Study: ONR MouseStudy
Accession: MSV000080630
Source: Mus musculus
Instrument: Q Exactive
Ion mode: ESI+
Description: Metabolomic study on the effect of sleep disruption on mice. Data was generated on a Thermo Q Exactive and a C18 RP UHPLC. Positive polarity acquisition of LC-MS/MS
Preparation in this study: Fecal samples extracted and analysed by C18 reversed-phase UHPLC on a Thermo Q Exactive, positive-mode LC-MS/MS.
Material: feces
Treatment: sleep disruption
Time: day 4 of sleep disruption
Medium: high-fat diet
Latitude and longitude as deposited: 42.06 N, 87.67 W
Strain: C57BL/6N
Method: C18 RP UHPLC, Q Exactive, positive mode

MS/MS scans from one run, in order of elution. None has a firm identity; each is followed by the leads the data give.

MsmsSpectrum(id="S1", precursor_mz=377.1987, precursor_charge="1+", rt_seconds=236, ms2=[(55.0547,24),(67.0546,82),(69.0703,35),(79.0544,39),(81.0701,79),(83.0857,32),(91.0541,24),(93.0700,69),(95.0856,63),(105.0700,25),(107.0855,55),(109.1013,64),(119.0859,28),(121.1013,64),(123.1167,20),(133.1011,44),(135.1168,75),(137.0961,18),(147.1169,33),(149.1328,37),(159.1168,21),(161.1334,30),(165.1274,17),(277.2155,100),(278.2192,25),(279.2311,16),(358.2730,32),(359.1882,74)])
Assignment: Best ion formula, uncertain: C18H33O6S+. Another ion of the same compound would help confirm this. Estimated probability 0.84.
Fragment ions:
  55.0547 C4H7+
  67.0546 C5H7+
  69.0703 C5H9+
  79.0544 C6H7+
  81.0701 C6H9+
  83.0857 C6H11+
  91.0541 C7H7+
  93.0700 C7H9+
  95.0856 C7H11+
  105.0700 C8H9+
  107.0855 C8H11+
  109.1013 C8H13+
  119.0859 C9H11+
  121.1013 C9H13+
  123.1167 C9H15+
  133.1011 C10H13+
  135.1168 C10H15+
  137.0961 C9H13O+
  147.1169 C11H15+
  149.1328 C11H17+
  159.1168 C12H15+
  161.1334 C12H17+
  165.1274 C11H17O+
  277.2155 C18H29O2+ loss of H4O4S
  279.2311 C18H31O2+ loss of H2O4S
  359.1882 C18H31O5S+ loss of H2O

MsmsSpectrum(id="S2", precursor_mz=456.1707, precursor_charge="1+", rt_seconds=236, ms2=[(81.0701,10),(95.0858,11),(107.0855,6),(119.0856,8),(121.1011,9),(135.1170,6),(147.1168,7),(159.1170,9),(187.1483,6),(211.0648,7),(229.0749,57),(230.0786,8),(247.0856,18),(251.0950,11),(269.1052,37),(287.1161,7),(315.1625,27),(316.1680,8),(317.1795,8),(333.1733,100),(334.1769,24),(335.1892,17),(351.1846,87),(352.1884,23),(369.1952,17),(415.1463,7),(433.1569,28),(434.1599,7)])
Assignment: Low-mass fragments fit 159.1170 C12H15+, 147.1168 C11H15+, 135.1170 C10H15+, 121.1011 C9H13+, 119.0856 C9H11+, 107.0855 C8H11+, 95.0858 C7H11+, 81.0701 C6H9+.

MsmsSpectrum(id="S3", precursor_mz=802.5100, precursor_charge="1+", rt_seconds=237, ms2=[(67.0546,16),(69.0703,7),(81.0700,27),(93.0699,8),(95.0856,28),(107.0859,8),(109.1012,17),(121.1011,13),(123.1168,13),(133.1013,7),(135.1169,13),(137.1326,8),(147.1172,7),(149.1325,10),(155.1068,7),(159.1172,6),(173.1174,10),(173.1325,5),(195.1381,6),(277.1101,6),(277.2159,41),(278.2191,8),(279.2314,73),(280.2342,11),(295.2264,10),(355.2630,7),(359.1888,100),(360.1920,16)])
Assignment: Low-mass fragments fit 173.1174 C9H17O3+, 159.1172 C12H15+, 155.1068 C9H15O2+, 149.1325 C11H17+, 147.1172 C11H15+, 137.1326 C10H17+, 135.1169 C10H15+, 133.1013 C10H13+, 123.1168 C9H15+, 121.1011 C9H13+, 109.1012 C8H13+, 107.0859 C8H11+, 95.0856 C7H11+, 93.0699 C7H9+, 81.0700 C6H9+, 69.0703 C5H9+, 67.0546 C5H7+.

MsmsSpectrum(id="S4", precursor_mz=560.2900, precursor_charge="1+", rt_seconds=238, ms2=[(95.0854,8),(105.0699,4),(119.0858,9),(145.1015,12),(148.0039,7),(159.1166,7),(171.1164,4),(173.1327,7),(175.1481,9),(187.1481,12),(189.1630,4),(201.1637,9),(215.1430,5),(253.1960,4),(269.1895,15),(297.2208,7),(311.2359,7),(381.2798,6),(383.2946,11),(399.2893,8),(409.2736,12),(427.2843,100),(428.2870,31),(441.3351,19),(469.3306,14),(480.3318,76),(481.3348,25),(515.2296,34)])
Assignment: Precursor loses SO3 to 480.3318. Low-mass fragments fit 173.1327 C13H17+, 159.1166 C12H15+, 145.1015 C11H13+, 119.0858 C9H11+, 95.0854 C7H11+.

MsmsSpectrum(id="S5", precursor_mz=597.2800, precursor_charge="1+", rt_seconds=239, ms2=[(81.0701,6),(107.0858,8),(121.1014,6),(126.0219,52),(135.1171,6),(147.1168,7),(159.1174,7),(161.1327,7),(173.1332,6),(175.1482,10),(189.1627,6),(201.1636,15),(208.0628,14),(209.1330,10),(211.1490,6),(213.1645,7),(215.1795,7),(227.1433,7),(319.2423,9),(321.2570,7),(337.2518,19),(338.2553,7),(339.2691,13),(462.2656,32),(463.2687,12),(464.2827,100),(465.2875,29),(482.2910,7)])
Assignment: Low-mass fragments fit 173.1332 C13H17+, 161.1327 C12H17+, 159.1174 C12H15+, 147.1168 C11H15+, 135.1171 C10H15+, 121.1014 C9H13+, 107.0858 C8H11+, 81.0701 C6H9+.

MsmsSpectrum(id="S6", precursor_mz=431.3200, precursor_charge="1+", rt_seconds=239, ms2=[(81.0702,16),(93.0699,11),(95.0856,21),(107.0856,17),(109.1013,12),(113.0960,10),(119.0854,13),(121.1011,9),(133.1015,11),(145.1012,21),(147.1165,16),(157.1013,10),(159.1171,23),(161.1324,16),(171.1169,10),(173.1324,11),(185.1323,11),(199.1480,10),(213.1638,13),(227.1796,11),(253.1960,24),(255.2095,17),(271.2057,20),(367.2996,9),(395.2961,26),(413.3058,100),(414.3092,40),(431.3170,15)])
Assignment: Low-mass fragments fit 173.1324 C13H17+, 171.1169 C13H15+, 161.1324 C12H17+, 159.1171 C12H15+, 157.1013 C12H13+, 147.1165 C11H15+, 145.1012 C11H13+, 133.1015 C10H13+, 121.1011 C9H13+, 119.0854 C9H11+, 109.1013 C8H13+, 107.0856 C8H11+, 95.0856 C7H11+, 93.0699 C7H9+, 81.0702 C6H9+.

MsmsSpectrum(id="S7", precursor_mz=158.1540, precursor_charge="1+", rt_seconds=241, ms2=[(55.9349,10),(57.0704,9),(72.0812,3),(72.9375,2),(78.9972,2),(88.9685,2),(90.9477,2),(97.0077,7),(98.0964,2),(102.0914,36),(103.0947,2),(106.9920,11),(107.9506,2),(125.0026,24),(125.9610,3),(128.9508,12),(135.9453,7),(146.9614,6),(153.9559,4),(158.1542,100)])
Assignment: Likely formula C9H19NO ([M+H]+, ion C9H20NO+).

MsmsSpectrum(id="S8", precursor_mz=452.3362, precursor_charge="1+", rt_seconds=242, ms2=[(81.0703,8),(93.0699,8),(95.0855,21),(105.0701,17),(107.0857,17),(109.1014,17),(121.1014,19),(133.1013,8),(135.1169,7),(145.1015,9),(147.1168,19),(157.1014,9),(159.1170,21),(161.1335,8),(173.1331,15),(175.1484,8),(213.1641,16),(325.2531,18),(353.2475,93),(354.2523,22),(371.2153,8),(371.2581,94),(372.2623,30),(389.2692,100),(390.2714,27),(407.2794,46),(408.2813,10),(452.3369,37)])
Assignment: Likely formula C26H42O5 ([M+NH4]+, ion C26H46NO5+). Class: Steroids and steroid derivatives. Estimated probability 0.85.
Fragment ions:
  81.0703 C6H9+
  93.0699 C7H9+
  95.0855 C7H11+
  105.0701 C8H9+
  107.0857 C8H11+
  109.1014 C8H13+
  121.1014 C9H13+
  133.1013 C10H13+
  135.1169 C10H15+
  145.1015 C11H13+
  147.1168 C11H15+
  157.1014 C12H13+
  159.1170 C12H15+
  161.1335 C12H17+
  173.1331 C13H17+
  175.1484 C13H19+
  213.1641 C16H21+
  325.2531 C23H33O+
  353.2475 C24H33O2+ loss of C2H13NO3
  371.2581 C24H35O3+ loss of C2H11NO2
  389.2692 C24H37O4+ loss of C2H9NO
  407.2794 C24H39O5+ loss of C2H7N
  452.3369 C26H46NO5+ (precursor)

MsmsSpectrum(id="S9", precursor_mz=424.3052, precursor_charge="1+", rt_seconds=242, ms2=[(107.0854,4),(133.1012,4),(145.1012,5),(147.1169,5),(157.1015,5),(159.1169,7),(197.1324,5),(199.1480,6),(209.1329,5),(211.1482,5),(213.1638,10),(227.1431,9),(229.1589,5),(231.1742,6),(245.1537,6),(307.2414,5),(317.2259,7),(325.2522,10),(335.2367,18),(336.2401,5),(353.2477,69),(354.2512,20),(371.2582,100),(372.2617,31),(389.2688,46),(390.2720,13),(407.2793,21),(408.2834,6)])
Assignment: Likely 3-alpha-7-beta-12-keto, CC(CCC(=O)O)C1CCC2C3C(O)CC4CC(O)CCC4(C)C3CC(=O)C12C or a close isomer (C24H38O5, [M+NH4]+). Class: Steroids and steroid derivatives. Estimated probability 0.84.
Fragment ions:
  107.0854 C8H11+
  133.1012 C10H13+
  145.1012 C11H13+
  147.1169 C11H15+
  157.1015 C12H13+
  159.1169 C12H15+
  197.1324 C15H17+
  199.1480 C15H19+
  209.1329 C16H17+
  211.1482 C16H19+
  213.1638 C16H21+
  227.1431 C16H19O+
  229.1589 C16H21O+
  231.1742 C16H23O+
  307.2414 C23H31+
  325.2522 C23H33O+ loss of CH9NO4
  335.2367 C24H31O+ loss of H11NO4
  353.2477 C24H33O2+ loss of H9NO3
  371.2582 C24H35O3+ loss of 2 H2O + NH3
  389.2688 C24H37O4+ loss of H2O + NH3
  407.2793 C24H39O5+ loss of NH3
Possible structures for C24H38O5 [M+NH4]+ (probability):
  3-alpha-7-beta-12-keto, CC(CCC(=O)O)C1CCC2C3C(O)CC4CC(O)CCC4(C)C3CC(=O)C12C 46%
  CC(CCC(=O)O)C1CCC2C3C(=O)C(O)C4CC(O)CCC4(C)C3CCC12C 5%
  3alpha,12beta-Dihydroxy-11-oxo-5beta-cholan-24-oic Acid, CC(CCC(=O)O)C1CCC2C3CCC4CC(O)CCC4(C)C3C(=O)C(O)C12C 4%
  CC(CCC(=O)O)C1CCC2C3OC(=O)CC4CC(O)CCC4(C)C3CCC12C 3%
  CC(CCC(=O)O)C1CC(=O)C2C3CCC4CC(O)CCC4(C)C3CC(O)C12C 3%
  none of these 39%

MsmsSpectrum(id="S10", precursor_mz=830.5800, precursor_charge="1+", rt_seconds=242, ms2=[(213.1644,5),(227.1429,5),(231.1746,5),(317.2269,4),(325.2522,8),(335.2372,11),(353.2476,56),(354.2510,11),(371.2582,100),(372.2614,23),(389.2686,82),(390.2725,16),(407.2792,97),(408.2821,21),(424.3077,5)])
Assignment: [2M+NH4]+ of C24H38O5; a weak lead is 3-alpha-7-beta-12-keto, CC(CCC(=O)O)C1CCC2C3C(O)CC4CC(O)CCC4(C)C3CC(=O)C12C or something close to it. Another ion of the same compound would help confirm this. Estimated probability 0.69.
Fragment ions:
  213.1644 C16H21+
  227.1429 C16H19O+
  231.1746 C16H23O+
  317.2269 C24H29+
  325.2522 C23H33O+
  335.2372 C24H31O+
  353.2476 C24H33O2+
  371.2582 C24H35O3+
  389.2686 C24H37O4+
  407.2792 C24H39O5+
  424.3077 C24H42NO5+

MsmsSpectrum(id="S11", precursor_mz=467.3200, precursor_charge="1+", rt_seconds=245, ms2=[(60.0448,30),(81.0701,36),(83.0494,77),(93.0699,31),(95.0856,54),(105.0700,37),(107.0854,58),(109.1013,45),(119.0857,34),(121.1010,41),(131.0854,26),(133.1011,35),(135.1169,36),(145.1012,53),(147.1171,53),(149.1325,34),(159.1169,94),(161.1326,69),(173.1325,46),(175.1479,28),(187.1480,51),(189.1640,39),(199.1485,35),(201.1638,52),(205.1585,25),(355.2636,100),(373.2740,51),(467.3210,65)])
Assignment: Low-mass fragments fit 173.1325 C13H17+, 161.1326 C12H17+, 159.1169 C12H15+, 149.1325 C11H17+, 147.1171 C11H15+, 145.1012 C11H13+, 135.1169 C10H15+, 133.1011 C10H13+, 131.0854 C10H11+, 121.1010 C9H13+, 119.0857 C9H11+, 109.1013 C8H13+, 107.0854 C8H11+, 105.0700 C8H9+, 95.0856 C7H11+, 93.0699 C7H9+, 83.0494 C5H7O+, 81.0701 C6H9+, 60.0448 C2H6NO+.

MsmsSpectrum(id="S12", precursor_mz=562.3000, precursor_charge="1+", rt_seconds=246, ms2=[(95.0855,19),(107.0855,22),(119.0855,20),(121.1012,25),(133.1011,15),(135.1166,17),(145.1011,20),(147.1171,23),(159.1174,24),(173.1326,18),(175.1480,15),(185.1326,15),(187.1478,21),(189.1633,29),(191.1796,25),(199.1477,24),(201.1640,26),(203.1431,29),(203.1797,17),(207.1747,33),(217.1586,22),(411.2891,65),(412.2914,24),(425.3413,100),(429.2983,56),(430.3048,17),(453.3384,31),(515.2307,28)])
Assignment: Low-mass fragments fit 173.1326 C13H17+, 159.1174 C12H15+, 147.1171 C11H15+, 145.1011 C11H13+, 135.1166 C10H15+, 133.1011 C10H13+, 121.1012 C9H13+, 119.0855 C9H11+, 107.0855 C8H11+, 95.0855 C7H11+.

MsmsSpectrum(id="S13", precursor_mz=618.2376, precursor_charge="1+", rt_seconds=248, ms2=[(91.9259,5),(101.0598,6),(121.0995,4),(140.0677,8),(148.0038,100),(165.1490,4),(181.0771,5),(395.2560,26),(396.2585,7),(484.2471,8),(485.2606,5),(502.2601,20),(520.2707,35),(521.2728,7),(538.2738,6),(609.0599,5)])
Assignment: [M+Na]+ of C26H45NO10S2; a weak lead is 3-Sulfocholyltaurine, CC(CCC(=O)NCCS(=O)(=O)O)C1CCC2C3C(O)CC4CC(OS(=O)(=O)O)CCC4(C)C3CC(O)C12C or something close to it. Class: Steroids and steroid derivatives. Estimated probability 0.51.
Fragment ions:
  101.0598 C5H9O2+
  140.0677 C5H11NNaO2+
  520.2707 C26H43NNaO6S+ loss of H2O4S
Possible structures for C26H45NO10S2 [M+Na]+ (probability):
  3-Sulfocholyltaurine, CC(CCC(=O)NCCS(=O)(=O)O)C1CCC2C3C(O)CC4CC(OS(=O)(=O)O)CCC4(C)C3CC(O)C12C 14%
  CC(CCC(=O)NCCS(=O)(=O)O)C1CCC2C3C(OS(=O)(=O)O)CC4CC(O)CCC4(C)C3CC(O)C12C 9%
  CC(CCC(=O)NCCS(=O)(=O)O)C1CCC2C3C(OS(=O)(=O)O)C(O)C4CC(O)CCC4(C)C3CCC12C 7%
  none of these 70%

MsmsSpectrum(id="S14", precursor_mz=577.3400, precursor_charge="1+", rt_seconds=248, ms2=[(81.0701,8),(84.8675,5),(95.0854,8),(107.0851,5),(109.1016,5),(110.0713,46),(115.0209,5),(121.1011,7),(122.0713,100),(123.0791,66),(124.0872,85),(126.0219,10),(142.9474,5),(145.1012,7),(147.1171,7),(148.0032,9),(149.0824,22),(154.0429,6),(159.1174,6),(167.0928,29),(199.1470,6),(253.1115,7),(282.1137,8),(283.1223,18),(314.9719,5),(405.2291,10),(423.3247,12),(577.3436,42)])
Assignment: Low-mass fragments fit 159.1174 C12H15+, 147.1171 C11H15+, 145.1012 C11H13+, 122.0713 C6H8N3+, 121.1011 C9H13+, 110.0713 C5H8N3+, 109.1016 C8H13+, 95.0854 C7H11+, 81.0701 C6H9+. Possible markers: 110.0713 (histidine immonium).

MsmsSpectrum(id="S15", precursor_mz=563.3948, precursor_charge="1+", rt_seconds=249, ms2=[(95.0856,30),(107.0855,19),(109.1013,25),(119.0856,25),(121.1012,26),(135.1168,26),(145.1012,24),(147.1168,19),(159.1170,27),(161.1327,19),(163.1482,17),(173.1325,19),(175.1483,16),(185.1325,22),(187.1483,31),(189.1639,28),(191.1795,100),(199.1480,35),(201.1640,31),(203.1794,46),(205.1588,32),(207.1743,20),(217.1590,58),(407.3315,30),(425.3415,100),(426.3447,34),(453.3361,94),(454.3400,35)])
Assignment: Likely formula C33H54O7 ([M+H]+, ion C33H55O7+). Estimated probability 0.85.
Fragment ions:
  95.0856 C7H11+
  107.0855 C8H11+
  109.1013 C8H13+
  119.0856 C9H11+
  121.1012 C9H13+
  135.1168 C10H15+
  145.1012 C11H13+
  147.1168 C11H15+
  159.1170 C12H15+
  161.1327 C12H17+
  163.1482 C12H19+
  173.1325 C13H17+
  175.1483 C13H19+
  185.1325 C14H17+
  187.1483 C14H19+
  189.1639 C14H21+
  191.1795 C14H23+
  199.1480 C15H19+
  201.1640 C15H21+
  203.1794 C15H23+
  205.1588 C14H21O+
  207.1743 C14H23O+
  217.1590 C15H21O+
  425.3415 C29H45O2+
  453.3361 C30H45O3+

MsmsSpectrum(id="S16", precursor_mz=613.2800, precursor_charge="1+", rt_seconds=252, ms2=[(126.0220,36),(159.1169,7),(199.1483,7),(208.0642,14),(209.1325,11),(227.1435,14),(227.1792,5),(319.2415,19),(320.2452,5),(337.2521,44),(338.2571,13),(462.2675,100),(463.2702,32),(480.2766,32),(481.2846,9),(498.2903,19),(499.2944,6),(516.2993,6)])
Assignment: [M+NH4]+ of C26H45NO10S2; a weak lead is 3-Sulfocholyltaurine, CC(CCC(=O)NCCS(=O)(=O)O)C1CCC2C3C(O)CC4CC(OS(=O)(=O)O)CCC4(C)C3CC(O)C12C or something close to it. Class: Steroids and steroid derivatives. Estimated probability 0.52.
Fragment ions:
  126.0220 C2H8NO3S+
  159.1169 C12H15+
  199.1483 C15H19+
  208.0642 C7H14NO4S+
  227.1435 C16H19O+
  227.1792 C17H23+
  462.2675 C22H40NO9+
  481.2846 C23H45O8S+
  498.2903 C23H48NO6S2+
  516.2993 C26H46NO7S+ loss of H3NO3S
Possible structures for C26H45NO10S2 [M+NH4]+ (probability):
  3-Sulfocholyltaurine, CC(CCC(=O)NCCS(=O)(=O)O)C1CCC2C3C(O)CC4CC(OS(=O)(=O)O)CCC4(C)C3CC(O)C12C 28%
  CC(CCC(=O)NCCS(=O)(=O)O)C1CCC2C3C(OS(=O)(=O)O)CC4CC(O)CCC4(C)C3CC(O)C12C 14%
  CC(CCC(=O)NCCS(=O)(=O)O)C1CCC2C3C(O)CC4CC(O)CCC4(C)C3CC(OS(=O)(=O)O)C12C (in silico) 3%
  none of these 55%

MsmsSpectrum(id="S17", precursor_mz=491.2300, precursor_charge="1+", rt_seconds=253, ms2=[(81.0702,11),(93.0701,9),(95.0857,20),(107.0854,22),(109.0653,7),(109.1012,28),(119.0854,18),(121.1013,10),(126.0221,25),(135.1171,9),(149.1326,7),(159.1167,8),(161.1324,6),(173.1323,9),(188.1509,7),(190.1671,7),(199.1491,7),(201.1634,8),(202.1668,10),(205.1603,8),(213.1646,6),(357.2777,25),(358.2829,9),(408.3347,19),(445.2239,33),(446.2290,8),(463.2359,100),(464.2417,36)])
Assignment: Precursor loses CO to 463.2359, CH2O2 to 445.2239. Low-mass fragments fit 173.1323 C13H17+, 161.1324 C12H17+, 159.1167 C12H15+, 149.1326 C11H17+, 135.1171 C10H15+, 121.1013 C9H13+, 119.0854 C9H11+, 109.1012 C8H13+, 109.0653 C7H9O+, 107.0854 C8H11+, 95.0857 C7H11+, 93.0701 C7H9+, 81.0702 C6H9+.

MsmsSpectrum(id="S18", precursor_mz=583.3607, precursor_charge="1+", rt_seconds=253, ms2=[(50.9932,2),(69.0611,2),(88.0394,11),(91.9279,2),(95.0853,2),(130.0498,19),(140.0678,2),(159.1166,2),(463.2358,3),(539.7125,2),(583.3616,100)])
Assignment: Best ion formula, uncertain: C33H52NaO7+. Another ion of the same compound would help confirm this.

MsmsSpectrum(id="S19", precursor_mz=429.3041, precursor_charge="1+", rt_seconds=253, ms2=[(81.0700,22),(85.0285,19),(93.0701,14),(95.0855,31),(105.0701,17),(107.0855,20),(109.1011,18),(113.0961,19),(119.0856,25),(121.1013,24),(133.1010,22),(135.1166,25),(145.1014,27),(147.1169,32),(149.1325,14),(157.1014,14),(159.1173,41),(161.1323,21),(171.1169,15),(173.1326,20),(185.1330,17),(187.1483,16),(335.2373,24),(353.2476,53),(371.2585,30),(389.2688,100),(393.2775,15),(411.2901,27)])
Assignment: Low-mass fragments fit 173.1326 C13H17+, 171.1169 C13H15+, 161.1323 C12H17+, 159.1173 C12H15+, 157.1014 C12H13+, 149.1325 C11H17+, 147.1169 C11H15+, 145.1014 C11H13+, 135.1166 C10H15+, 133.1010 C10H13+, 121.1013 C9H13+, 119.0856 C9H11+, 109.1011 C8H13+, 107.0855 C8H11+, 105.0701 C8H9+, 95.0855 C7H11+, 93.0701 C7H9+, 85.0285 C4H5O2+, 81.0700 C6H9+.
